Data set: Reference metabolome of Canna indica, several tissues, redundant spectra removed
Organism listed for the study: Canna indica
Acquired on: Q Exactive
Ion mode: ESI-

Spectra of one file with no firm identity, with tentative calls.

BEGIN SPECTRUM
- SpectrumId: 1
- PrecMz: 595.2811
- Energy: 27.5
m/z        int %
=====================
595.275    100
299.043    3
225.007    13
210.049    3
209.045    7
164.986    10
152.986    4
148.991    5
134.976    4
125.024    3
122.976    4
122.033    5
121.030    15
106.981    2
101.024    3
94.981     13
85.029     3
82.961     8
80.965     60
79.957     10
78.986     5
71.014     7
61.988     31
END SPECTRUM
Fragments with one fitting formula: 125.024 C6H5O3-, 121.030 C7H5O2-, 71.014 C3H3O2-.

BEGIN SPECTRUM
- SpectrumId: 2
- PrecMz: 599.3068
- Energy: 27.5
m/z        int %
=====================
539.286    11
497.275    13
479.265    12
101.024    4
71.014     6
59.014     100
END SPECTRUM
Best ion formula, uncertain: C30H47O12-.
Peaks: 59.014 C2H3O2-; 71.014 C3H3O2-; 101.024 C4H5O3-

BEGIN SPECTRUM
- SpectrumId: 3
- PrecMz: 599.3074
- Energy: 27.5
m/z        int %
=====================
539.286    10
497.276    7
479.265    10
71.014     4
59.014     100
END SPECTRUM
Best ion formula, uncertain: C30H47O12-.
Peaks: 59.014 C2H3O2-; 71.014 C3H3O2-; 497.276 C26H41O9-

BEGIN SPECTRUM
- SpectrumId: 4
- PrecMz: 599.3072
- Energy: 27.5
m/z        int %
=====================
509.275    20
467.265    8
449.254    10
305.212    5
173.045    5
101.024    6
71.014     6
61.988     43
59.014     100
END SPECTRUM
Best ion formula, uncertain: C30H47O12-.
Peaks: 59.014 C2H3O2-; 71.014 C3H3O2-; 101.024 C4H5O3-; 173.045 C7H9O5-

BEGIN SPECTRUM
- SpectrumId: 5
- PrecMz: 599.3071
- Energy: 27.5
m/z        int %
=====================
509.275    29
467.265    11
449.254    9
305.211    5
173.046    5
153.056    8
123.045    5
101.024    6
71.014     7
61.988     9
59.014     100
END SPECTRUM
Best ion formula, uncertain: C30H47O12-.
Peaks: 59.014 C2H3O2-; 71.014 C3H3O2-; 101.024 C4H5O3-; 123.045 C7H7O2-; 153.056 C8H9O3-; 173.046 C7H9O5-

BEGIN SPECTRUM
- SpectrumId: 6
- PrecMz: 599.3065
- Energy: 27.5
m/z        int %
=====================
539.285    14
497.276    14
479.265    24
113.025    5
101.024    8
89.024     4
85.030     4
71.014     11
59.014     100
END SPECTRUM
Best ion formula, uncertain: C30H47O12-.
Peaks: 59.014 C2H3O2-; 71.014 C3H3O2-; 85.030 C4H5O2-; 89.024 C3H5O3-; 101.024 C4H5O3-; 113.025 C5H5O3-

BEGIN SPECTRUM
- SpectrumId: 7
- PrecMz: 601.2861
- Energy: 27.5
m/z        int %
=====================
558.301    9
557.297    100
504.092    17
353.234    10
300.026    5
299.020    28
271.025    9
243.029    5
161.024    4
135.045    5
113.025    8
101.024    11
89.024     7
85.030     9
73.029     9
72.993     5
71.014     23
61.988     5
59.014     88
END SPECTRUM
Likely formula C29H46O13 ([M-H]-, ion C29H45O13-).

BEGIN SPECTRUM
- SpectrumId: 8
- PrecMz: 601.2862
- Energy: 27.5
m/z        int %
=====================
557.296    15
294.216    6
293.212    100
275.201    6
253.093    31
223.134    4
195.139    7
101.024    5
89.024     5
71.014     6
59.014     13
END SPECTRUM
Fragments with one fitting formula: 101.024 C4H5O3-, 89.024 C3H5O3-, 71.014 C3H3O2-, 59.014 C2H3O2-.

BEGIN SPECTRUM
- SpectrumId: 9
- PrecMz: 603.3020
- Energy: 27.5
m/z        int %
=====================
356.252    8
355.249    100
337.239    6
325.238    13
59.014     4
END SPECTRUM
Likely formula C29H48O13 ([M-H]-, ion C29H47O13-).

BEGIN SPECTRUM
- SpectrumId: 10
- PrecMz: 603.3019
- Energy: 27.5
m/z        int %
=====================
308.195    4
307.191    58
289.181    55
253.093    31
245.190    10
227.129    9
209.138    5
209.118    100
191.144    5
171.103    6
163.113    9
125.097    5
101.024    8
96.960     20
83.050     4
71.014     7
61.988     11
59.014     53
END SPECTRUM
Composition C29H47O13-; not identified further.

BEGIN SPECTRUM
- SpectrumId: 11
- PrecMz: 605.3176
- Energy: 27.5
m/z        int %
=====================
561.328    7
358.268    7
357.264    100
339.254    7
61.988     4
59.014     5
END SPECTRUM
Likely formula C29H50O13 ([M-H]-, ion C29H49O13-).

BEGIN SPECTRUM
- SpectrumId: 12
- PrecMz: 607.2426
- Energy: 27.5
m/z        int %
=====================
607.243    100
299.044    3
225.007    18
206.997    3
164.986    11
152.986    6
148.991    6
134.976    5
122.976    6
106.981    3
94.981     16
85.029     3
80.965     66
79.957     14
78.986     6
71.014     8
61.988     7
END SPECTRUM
Best ion formula, uncertain: C27H43O13S-.
Peaks: 71.014 C3H3O2-; 78.986 CH3O2S-; 80.965 HO3S-; 85.029 C4H5O2-; 94.981 CH3O3S-; 106.981 C2H3O3S-; 122.976 C2H3O4S-; 134.976 C3H3O4S-; 148.991 C4H5O4S-; 152.986 C3H5O5S-; 164.986 C4H5O5S-; 607.243 C27H43O13S- precursor

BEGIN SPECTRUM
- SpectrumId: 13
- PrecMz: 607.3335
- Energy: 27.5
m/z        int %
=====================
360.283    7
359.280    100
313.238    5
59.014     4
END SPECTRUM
Likely formula C29H52O13 ([M-H]-, ion C29H51O13-).

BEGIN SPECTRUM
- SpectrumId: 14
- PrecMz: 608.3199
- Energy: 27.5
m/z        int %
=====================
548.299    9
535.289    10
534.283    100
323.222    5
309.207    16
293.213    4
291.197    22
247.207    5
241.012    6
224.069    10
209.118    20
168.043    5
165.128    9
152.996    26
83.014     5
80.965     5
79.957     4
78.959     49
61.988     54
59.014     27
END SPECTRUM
Best ion formula, uncertain: C28H51NO11P-.
Peaks: 59.014 C2H3O2-; 78.959 O3P-; 83.014 C4H3O2-; 152.996 C3H6O5P-; 165.128 C11H17O-; 168.043 C4H11NO4P-; 224.069 C11H12O5-•; 291.197 C18H27O3-; 293.213 C18H29O3-

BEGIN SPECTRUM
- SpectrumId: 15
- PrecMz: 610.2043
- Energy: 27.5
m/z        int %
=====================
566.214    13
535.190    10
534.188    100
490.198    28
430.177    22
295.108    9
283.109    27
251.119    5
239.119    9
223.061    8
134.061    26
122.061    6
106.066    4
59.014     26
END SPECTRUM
Likely formula C30H33N3O11 ([M-H]-, ion C30H32N3O11-).

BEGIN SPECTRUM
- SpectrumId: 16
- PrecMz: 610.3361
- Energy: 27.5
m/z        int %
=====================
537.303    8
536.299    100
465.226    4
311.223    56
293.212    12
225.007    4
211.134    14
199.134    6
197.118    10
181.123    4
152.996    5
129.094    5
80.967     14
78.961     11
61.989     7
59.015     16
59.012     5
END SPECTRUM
Likely formula C26H50NO9P ([M+CH3COO]-, ion C28H53NO11P-).
